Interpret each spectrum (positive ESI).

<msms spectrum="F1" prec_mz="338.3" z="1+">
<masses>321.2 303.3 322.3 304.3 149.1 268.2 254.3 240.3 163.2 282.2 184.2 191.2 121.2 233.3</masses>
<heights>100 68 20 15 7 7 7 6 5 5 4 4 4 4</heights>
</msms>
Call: Tentative composition C22H44NO+. A better scan would help confirm this. Elutes at 47.6 min. CE 35.

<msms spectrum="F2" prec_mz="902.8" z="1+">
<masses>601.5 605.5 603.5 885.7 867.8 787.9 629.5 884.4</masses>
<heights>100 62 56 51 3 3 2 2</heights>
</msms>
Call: Ion formula C57H108NO6+; adduct and structure open. A better scan would help confirm this. (p = 0.94). Elutes at 51.3 min. CE 35.

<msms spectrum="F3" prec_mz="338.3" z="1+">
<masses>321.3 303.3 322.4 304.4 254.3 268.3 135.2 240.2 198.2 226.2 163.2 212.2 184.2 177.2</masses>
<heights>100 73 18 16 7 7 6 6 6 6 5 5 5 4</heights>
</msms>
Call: Tentative composition C22H44NO+. A better scan would help confirm this. Elutes at 47.6 min. CE 35.

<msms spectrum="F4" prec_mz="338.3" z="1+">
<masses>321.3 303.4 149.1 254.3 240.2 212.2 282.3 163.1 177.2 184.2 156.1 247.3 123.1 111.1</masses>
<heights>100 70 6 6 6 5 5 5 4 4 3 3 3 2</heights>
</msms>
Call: Tentative composition C22H44NO+. A better scan would help confirm this. Elutes at 47.8 min. CE 35.

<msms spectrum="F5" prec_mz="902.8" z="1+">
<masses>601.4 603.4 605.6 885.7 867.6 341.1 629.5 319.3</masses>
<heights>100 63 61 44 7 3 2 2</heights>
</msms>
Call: Tentative composition C57H108NO6+. Elutes at 51.5 min. CE 35.

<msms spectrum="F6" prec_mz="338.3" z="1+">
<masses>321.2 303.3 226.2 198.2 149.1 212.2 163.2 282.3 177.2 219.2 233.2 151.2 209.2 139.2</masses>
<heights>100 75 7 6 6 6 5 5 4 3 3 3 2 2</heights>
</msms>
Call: Tentative composition C22H44NO+. A better scan would help confirm this. Elutes at 47.9 min. CE 35.

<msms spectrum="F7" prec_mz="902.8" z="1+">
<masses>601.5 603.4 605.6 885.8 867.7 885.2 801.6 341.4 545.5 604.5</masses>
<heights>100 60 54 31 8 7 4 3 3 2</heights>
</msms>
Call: Tentative composition C57H108NO6+. Elutes at 50.8 min. CE 35.

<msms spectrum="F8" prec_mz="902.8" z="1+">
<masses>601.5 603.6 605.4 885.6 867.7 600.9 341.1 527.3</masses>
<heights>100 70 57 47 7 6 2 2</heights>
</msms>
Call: C57H108NO6+; most likely C57H104O6 as [M+NH4]+. No structure assigned. (p = 0.74). Elutes at 51.0 min. CE 35.

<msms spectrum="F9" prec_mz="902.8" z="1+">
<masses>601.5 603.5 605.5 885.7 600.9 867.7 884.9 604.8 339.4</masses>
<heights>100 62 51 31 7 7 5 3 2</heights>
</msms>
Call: Tentative composition C57H108NO6+. (p = 0.82). Elutes at 51.3 min. CE 35.

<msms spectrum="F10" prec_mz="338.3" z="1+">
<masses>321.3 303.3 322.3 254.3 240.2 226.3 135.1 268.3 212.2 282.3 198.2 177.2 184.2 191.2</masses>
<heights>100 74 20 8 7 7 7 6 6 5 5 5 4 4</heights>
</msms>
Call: Tentative composition C22H44NO+. A better scan would help confirm this. Elutes at 47.5 min. CE 35.

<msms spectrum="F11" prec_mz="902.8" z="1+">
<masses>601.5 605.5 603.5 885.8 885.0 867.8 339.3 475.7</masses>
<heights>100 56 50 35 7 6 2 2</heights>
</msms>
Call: Tentative composition C57H108NO6+. (p = 0.72). Elutes at 51.5 min. CE 35.

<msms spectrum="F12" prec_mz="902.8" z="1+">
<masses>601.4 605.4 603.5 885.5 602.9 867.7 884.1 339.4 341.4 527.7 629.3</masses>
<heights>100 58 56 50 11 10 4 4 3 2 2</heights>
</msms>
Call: Ion formula C57H108NO6+; adduct and structure open. Elutes at 50.9 min. CE 35.

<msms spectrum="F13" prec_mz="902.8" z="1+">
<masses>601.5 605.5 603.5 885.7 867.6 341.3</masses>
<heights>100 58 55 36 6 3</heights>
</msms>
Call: Ion formula C57H108NO6+; adduct and structure open. Elutes at 51.4 min. CE 35.

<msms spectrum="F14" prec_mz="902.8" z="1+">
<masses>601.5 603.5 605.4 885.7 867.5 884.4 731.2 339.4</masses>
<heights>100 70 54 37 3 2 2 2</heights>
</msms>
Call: Tentative composition C57H108NO6+. Elutes at 51.0 min. CE 35.

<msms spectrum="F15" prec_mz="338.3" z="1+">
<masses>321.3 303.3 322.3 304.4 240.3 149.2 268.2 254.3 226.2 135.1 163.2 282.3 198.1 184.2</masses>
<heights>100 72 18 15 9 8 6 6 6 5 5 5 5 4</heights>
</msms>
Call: Tentative composition C22H44NO+. A better scan would help confirm this. Elutes at 47.7 min. CE 35.

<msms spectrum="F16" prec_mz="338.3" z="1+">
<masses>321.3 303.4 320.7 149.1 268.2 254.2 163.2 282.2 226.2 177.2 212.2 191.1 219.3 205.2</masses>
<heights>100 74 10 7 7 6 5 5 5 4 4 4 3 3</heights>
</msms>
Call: Tentative composition C22H44NO+. A better scan would help confirm this. Elutes at 47.9 min. CE 35.

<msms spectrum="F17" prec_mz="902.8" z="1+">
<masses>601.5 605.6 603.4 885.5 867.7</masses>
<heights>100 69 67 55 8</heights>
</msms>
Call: Tentative composition C57H108NO6+. Elutes at 51.7 min. CE 35.

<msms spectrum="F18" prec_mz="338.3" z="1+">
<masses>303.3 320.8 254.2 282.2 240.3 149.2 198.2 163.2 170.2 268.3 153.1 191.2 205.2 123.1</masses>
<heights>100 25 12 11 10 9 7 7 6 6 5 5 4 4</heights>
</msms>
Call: Tentative composition C22H44NO+. A better scan would help confirm this. Elutes at 47.8 min. CE 35.

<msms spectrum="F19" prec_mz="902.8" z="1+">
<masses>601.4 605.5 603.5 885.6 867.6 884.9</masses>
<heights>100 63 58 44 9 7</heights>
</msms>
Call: Tentative composition C57H108NO6+. Elutes at 51.7 min. CE 35.

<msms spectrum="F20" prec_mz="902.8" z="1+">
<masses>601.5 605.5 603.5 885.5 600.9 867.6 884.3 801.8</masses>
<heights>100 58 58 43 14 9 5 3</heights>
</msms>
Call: Tentative composition C57H108NO6+. (p = 0.57). Elutes at 51.6 min. CE 35.

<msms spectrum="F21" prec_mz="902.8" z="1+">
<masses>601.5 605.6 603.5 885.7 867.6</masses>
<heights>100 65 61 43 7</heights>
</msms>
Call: Tentative composition C57H108NO6+. Elutes at 51.6 min. CE 35.

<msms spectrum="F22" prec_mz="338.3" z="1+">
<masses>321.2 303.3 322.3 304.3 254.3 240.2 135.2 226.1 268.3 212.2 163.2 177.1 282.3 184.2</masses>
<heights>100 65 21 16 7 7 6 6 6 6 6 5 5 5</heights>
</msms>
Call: Tentative composition C22H44NO+. A better scan would help confirm this. Elutes at 47.7 min. CE 35.

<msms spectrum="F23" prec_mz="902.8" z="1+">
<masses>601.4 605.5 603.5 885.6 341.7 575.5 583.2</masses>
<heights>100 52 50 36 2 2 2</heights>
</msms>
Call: Ion formula C57H108NO6+; adduct and structure open. Elutes at 50.9 min. CE 35.

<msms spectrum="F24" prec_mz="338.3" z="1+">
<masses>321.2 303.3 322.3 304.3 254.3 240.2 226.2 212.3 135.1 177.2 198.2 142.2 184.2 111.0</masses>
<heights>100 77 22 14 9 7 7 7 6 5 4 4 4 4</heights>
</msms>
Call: Tentative composition C22H44NO+. A better scan would help confirm this. Elutes at 47.5 min. CE 35.

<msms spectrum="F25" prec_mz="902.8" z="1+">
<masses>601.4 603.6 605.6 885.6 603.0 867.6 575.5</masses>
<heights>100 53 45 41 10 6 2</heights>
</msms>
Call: Tentative composition C57H108NO6+. A better scan would help confirm this. Elutes at 51.8 min. CE 35.

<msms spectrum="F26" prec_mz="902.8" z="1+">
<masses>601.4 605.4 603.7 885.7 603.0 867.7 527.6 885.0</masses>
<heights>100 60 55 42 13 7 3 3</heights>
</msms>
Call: Tentative composition C57H108NO6+. A better scan would help confirm this. Elutes at 51.4 min. CE 35.

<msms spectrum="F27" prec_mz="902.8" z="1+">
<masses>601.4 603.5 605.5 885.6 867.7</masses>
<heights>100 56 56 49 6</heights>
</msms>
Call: Tentative composition C57H108NO6+. Elutes at 51.2 min. CE 35.

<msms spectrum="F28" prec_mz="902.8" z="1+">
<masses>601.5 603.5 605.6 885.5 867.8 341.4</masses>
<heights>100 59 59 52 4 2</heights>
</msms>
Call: Tentative composition C57H108NO6+. Elutes at 51.1 min. CE 35.

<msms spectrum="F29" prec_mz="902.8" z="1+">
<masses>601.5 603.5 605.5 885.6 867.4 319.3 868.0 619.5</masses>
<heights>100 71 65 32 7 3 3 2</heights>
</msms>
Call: Tentative composition C57H108NO6+. A better scan would help confirm this. Elutes at 51.2 min. CE 35.

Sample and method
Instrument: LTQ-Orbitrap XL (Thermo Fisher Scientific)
Sample metadata: blank or medium control
Study: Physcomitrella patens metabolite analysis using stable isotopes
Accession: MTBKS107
